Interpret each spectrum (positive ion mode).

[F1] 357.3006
over 40%: m/z 115.0390 [C5H7O3+]
up to 10%: m/z 144.9280, 271.9982, 323.0085, 121.9754
-> Best ion formula, uncertain: C21H41O4+. Likely class: Fatty Acyls. Retention 135 s.

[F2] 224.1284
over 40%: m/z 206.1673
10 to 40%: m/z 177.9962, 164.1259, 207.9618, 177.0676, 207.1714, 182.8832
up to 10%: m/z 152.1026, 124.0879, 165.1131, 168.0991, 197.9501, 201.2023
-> Composition C12H18NO3+; not identified further. A better scan would help confirm this. Some main peaks are unassigned, so the spectrum may be mixed. Retention 125 s.

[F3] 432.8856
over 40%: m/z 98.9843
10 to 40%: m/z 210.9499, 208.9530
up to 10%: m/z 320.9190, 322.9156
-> Likely inorganic or metal-containing ion. Retention 64 s.

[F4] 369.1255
over 40%: m/z 369.1253 [C21H22O4P+ (precursor)], 327.0782 [C18H16O4P+ loss of C3H6]
up to 10%: m/z 128.9539
-> Likely 2-Isopropylphenyl diphenyl phosphate, CC(C)c1ccccc1OP(=O)(Oc1ccccc1)Oc1ccccc1 (C21H21O4P, [M+H]+). A better scan would help confirm this. Retention 59 s.
Possible structures for C21H21O4P [M+H]+ (probability): 2-Isopropylphenyl diphenyl phosphate, CC(C)c1ccccc1OP(=O)(Oc1ccccc1)Oc1ccccc1 0.71; other 0.29

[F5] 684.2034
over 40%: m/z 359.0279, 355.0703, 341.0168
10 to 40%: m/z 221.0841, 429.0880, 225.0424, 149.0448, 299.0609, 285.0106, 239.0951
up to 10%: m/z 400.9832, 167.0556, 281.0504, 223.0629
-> Likely siloxane background ion. Retention 27 s.

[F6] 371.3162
over 40%: m/z 111.0441 [C6H7O2+], 129.0547 [C6H9O3+], 101.0597 [C5H9O2+]
10 to 40%: m/z 128.9536, 195.0357
up to 10%: m/z 285.0077, 268.2646, 147.0645 [C6H11O4+], 138.9925, 260.8787, 212.0754, 161.8302, 111.0778, 94.8792
-> Likely Di(2-ethylhexyl) adipate, CCCCC(CC)COC(=O)CCCCC(=O)OCC(CC)CCCC (C22H42O4, [M+H]+). Likely class: Fatty Acyls. A better scan would help confirm this. Retention 140 s.
Possible structures for C22H42O4 [M+H]+ (probability): Di(2-ethylhexyl) adipate, CCCCC(CC)COC(=O)CCCCC(=O)OCC(CC)CCCC 0.70; Dioctyl adipate, CCCCCCCCOC(=O)CCCCC(=O)OCCCCCCCC 0.06; other 0.24

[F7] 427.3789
over 40%: m/z 111.0441 [C6H7O2+], 129.0547 [C6H9O3+], 101.0599 [C5H9O2+]
10 to 40%: m/z 136.0616
up to 10%: m/z 269.2122 [C16H29O3+], 164.9209, 147.0652 [C6H11O4+], 328.8342
-> Likely formula C26H50O4 ([M+H]+, ion C26H51O4+). Likely class: Fatty Acyls. Retention 74 s.
Possible structures for C26H50O4 [M+H]+ (probability): bis(8-methylnonyl) hexanedioate, CC(C)CCCCCCCOC(=O)CCCCC(=O)OCCCCCCCC(C)C 0.21; didecyl hexanedioate, CCCCCCCCCCOC(=O)CCCCC(=O)OCCCCCCCCCC 0.08; bis(5-methyl-2-propan-2-ylhexyl) hexanedioate, CC(C)CCC(COC(=O)CCCCC(=O)OCC(CCC(C)C)C(C)C)C(C)C 0.03; other 0.68

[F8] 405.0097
over 40%: m/z 97.0285 [C5H5O2+]
10 to 40%: m/z 231.0779
up to 10%: m/z 164.9206, 175.0156 [C6H8O4P+], 114.0918 [C6H12NO+], 287.1407
-> Likely Uridine 5'-diphosphate, O=c1ccn(C2OC(COP(=O)(O)OP(=O)(O)O)C(O)C2O)c(=O)[nH]1 (C9H14N2O12P2, [M+H]+). Likely class: Pyrimidine nucleotides. Retention 157 s.
Possible structures for C9H14N2O12P2 [M+H]+ (probability): Uridine 5'-diphosphate, O=c1ccn(C2OC(COP(=O)(O)OP(=O)(O)O)C(O)C2O)c(=O)[nH]1 0.73; other 0.27

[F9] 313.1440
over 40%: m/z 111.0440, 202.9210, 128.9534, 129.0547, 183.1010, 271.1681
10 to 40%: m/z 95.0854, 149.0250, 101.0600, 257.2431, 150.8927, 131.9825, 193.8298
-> Best ion formula, uncertain: C19H21O4+. A better scan would help confirm this. Retention 36 s.

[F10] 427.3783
over 40%: m/z 111.0441 [C6H7O2+], 129.0547 [C6H9O3+], 101.0598 [C5H9O2+]
10 to 40%: m/z 269.2116 [C16H29O3+]
up to 10%: m/z 147.0656 [C6H11O4+]
-> Likely formula C26H50O4 ([M+H]+, ion C26H51O4+). Likely class: Fatty Acyls. Retention 12 s.
Possible structures for C26H50O4 [M+H]+ (probability): bis(8-methylnonyl) hexanedioate, CC(C)CCCCCCCOC(=O)CCCCC(=O)OCCCCCCCC(C)C 0.21; didecyl hexanedioate, CCCCCCCCCCOC(=O)CCCCC(=O)OCCCCCCCCCC 0.08; bis(5-methyl-2-propan-2-ylhexyl) hexanedioate, CC(C)CCC(COC(=O)CCCCC(=O)OCC(CCC(C)C)C(C)C)C(C)C 0.03; other 0.68

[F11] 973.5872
over 40%: m/z 375.1719 [C21H28O4P+], 431.2345
10 to 40%: m/z 319.1087
up to 10%: m/z 487.2971
-> Best ion formula, uncertain: C58H87O8P2+. Retention 167 s.
Possible structures for C29H43O4P [2M+H]+ (probability): CC(C)(C)c1cc2c(c(C(C)(C)C)c1)OP(=O)(O)Oc1c(cc(C(C)(C)C)cc1C(C)(C)C)C2 0.30; other 0.70

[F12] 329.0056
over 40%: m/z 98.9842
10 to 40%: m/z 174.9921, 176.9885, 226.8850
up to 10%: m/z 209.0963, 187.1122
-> Likely inorganic or metal-containing ion. Retention 65 s.

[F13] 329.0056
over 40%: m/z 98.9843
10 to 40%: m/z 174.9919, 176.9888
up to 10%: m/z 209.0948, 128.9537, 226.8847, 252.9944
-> Likely inorganic or metal-containing ion. Retention 132 s.

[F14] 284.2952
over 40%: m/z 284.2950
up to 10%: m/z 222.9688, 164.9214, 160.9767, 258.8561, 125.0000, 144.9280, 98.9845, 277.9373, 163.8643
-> Likely inorganic or metal-containing ion. Retention 31 s.

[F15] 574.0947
over 40%: m/z 136.0619 [C5H6N5+]
10 to 40%: m/z 348.0704, 428.0369 [C10H16N5O10P2+]
up to 10%: m/z 97.0286 [C5H5O2+]
-> Likely formula C16H25N5O14P2 ([M+H]+, ion C16H26N5O14P2+). Likely class: Purine nucleotides. Retention 155 s.
Possible structures for C16H25N5O14P2 [M+H]+ (probability): CC1OC(OP(=O)(O)OP(=O)(O)OCC2OC(n3cnc4c(N)ncnc43)C(O)C2O)C(O)C(O)C1O 0.17; CC(OP(=O)(OCC1OC(n2cnc3c(N)ncnc32)C(O)C1O)OP(=O)(O)O)C(O)C(O)C(O)C=O 0.04; other 0.79

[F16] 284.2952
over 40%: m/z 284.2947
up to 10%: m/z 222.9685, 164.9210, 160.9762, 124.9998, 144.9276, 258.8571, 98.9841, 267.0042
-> Likely inorganic or metal-containing ion. Retention 93 s.

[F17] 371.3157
over 40%: m/z 111.0441 [C6H7O2+], 129.0546 [C6H9O3+], 101.0597 [C5H9O2+]
10 to 40%: m/z 355.0692, 147.0653 [C6H11O4+], 285.0097, 195.0359
up to 10%: m/z 124.8599, 328.0577, 255.3213
-> Best ion formula, uncertain: C22H43O4+. The call may need more than this one scan. Retention 10 s.
Possible structures for C22H42O4 [M+H]+ (probability): Di(2-ethylhexyl) adipate, CCCCC(CC)COC(=O)CCCCC(=O)OCC(CC)CCCC 0.30; Dioctyl adipate, CCCCCCCCOC(=O)CCCCC(=O)OCCCCCCCC 0.06; other 0.64

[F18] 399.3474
over 40%: m/z 111.0442 [C6H7O2+], 199.0727, 129.0547 [C6H9O3+], 101.0598 [C5H9O2+]
10 to 40%: m/z 299.1630, 255.1951 [C15H27O3+], 143.0109
up to 10%: m/z 381.3112, 128.9539, 369.2346, 111.1500, 99.0910, 196.2086, 291.0346
-> Likely formula C24H46O4 ([M+H]+, ion C24H47O4+). Likely class: Fatty Acyls. Retention 28 s.
Possible structures for C24H46O4 [M+H]+ (probability): bis(7-methyloctyl) hexanedioate, CC(C)CCCCCCOC(=O)CCCCC(=O)OCCCCCCC(C)C 0.13; bis(3,5,5-trimethylhexyl) hexanedioate, CC(CCOC(=O)CCCCC(=O)OCCC(C)CC(C)(C)C)CC(C)(C)C 0.05; dinonyl hexanedioate, CCCCCCCCCOC(=O)CCCCC(=O)OCCCCCCCCC 0.04; other 0.78

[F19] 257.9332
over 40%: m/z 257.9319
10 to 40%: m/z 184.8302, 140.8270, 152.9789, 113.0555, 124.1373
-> Likely inorganic or metal-containing ion. Retention 120 s.

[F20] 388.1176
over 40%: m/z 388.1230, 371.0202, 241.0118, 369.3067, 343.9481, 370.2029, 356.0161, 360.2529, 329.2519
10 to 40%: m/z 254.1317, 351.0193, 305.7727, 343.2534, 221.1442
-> Composition C15H22N3O7S+; not identified further. A better scan would help confirm this. Retention 159 s.

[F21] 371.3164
over 40%: m/z 111.0441 [C6H7O2+], 129.0547 [C6H9O3+], 101.0596 [C5H9O2+]
10 to 40%: m/z 128.9538, 195.0358
up to 10%: m/z 147.0648 [C6H11O4+], 260.8802, 285.0065, 139.9304, 344.8443, 96.0891, 142.0335
-> [M+H]+ of C22H42O4; a weak lead is Di(2-ethylhexyl) adipate, CCCCC(CC)COC(=O)CCCCC(=O)OCC(CC)CCCC or something close to it. Likely class: Fatty Acyls. Retention 76 s.
Possible structures for C22H42O4 [M+H]+ (probability): Di(2-ethylhexyl) adipate, CCCCC(CC)COC(=O)CCCCC(=O)OCC(CC)CCCC 0.36; Dioctyl adipate, CCCCCCCCOC(=O)CCCCC(=O)OCCCCCCCC 0.05; other 0.59

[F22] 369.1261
over 40%: m/z 369.1248 [C21H22O4P+ (precursor)], 327.0777 [C18H16O4P+ loss of C3H6]
up to 10%: m/z 128.9534
-> [M+H]+ of C21H21O4P; a weak lead is 2-Isopropylphenyl diphenyl phosphate, CC(C)c1ccccc1OP(=O)(Oc1ccccc1)Oc1ccccc1 or something close to it. A better scan would help confirm this. Retention 117 s.
Possible structures for C21H21O4P [M+H]+ (probability): 2-Isopropylphenyl diphenyl phosphate, CC(C)c1ccccc1OP(=O)(Oc1ccccc1)Oc1ccccc1 0.11; other 0.89

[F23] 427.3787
over 40%: m/z 111.0441 [C6H7O2+], 129.0546 [C6H9O3+], 101.0598 [C5H9O2+]
10 to 40%: m/z 200.9320, 136.0618, 347.0247
up to 10%: m/z 147.0655 [C6H11O4+], 329.0162, 249.0476, 164.9210, 328.8341, 269.2119 [C16H29O3+]
-> Likely formula C26H50O4 ([M+H]+, ion C26H51O4+). A better scan would help confirm this. Retention 139 s.

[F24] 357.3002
over 40%: m/z 115.0390 [C5H7O3+]
10 to 40%: m/z 287.0067, 286.0097
up to 10%: m/z 270.8173, 123.9300, 128.9537, 344.9986, 202.2556, 298.2165, 204.7565, 94.0149, 119.0828
-> Likely formula C21H40O4 ([M+H]+, ion C21H41O4+). Likely class: Fatty Acyls. A better scan would help confirm this. Retention 7 s.

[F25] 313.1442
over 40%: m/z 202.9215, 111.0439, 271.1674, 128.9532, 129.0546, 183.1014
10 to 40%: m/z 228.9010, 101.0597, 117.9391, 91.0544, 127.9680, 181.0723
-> Best ion formula, uncertain: C19H21O4+. A better scan would help confirm this. Retention 101 s.

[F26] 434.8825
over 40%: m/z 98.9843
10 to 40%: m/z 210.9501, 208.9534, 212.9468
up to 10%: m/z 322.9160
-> Likely inorganic or metal-containing ion. Retention 22 s.

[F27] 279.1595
over 40%: m/z 149.0231 [C8H5O3+]
10 to 40%: m/z 261.2222, 233.1564, 248.8889, 236.0703, 117.8960, 221.7626, 191.8303, 130.8782
-> Likely formula C16H22O4 ([M+H]+, ion C16H23O4+). Likely class: Benzene and substituted derivatives. Retention 15 s.
Possible structures for C16H22O4 [M+H]+ (probability): Octyl hydrogen phthalate, CCCCCCCCOC(=O)c1ccccc1C(=O)O 0.18; Dibutyl phthalate, CCCCOC(=O)c1ccccc1C(=O)OCCCC 0.05; Diisobutyl phthalate, CC(C)COC(=O)c1ccccc1C(=O)OCC(C)C 0.05; other 0.72

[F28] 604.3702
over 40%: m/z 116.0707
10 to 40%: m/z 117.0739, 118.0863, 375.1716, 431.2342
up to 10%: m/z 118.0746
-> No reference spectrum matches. Formula: undetermined. Small ions: 118.0863 C5H12NO2+, 116.0707 C5H10NO2+. Retention 174 s.

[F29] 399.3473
over 40%: m/z 111.0442 [C6H7O2+], 129.0547 [C6H9O3+], 199.0728, 101.0600 [C5H9O2+]
10 to 40%: m/z 299.1618, 255.1949 [C15H27O3+], 147.0658 [C6H11O4+], 128.9536, 98.9845, 101.0959 [C6H13O+]
up to 10%: m/z 143.0107, 318.8572, 231.0063, 236.0138
-> Likely formula C24H46O4 ([M+H]+, ion C24H47O4+). Likely class: Fatty Acyls. Retention 92 s.
Possible structures for C24H46O4 [M+H]+ (probability): bis(7-methyloctyl) hexanedioate, CC(C)CCCCCCOC(=O)CCCCC(=O)OCCCCCCC(C)C 0.13; bis(3,5,5-trimethylhexyl) hexanedioate, CC(CCOC(=O)CCCCC(=O)OCCC(C)CC(C)(C)C)CC(C)(C)C 0.05; dinonyl hexanedioate, CCCCCCCCCOC(=O)CCCCC(=O)OCCCCCCCCC 0.04; other 0.78

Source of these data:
Organism or sample type: Homo sapiens
Mass spectrometer: LTQ Orbitrap Velos
Preparation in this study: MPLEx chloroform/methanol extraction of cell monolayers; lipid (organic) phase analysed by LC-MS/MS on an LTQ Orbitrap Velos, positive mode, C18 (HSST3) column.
Material: cultured lung cells, lipid extract
Treatment: mock infection
Method: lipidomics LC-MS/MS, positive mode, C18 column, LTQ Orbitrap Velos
Time: 12 h
Strain: Calu-3
Extract: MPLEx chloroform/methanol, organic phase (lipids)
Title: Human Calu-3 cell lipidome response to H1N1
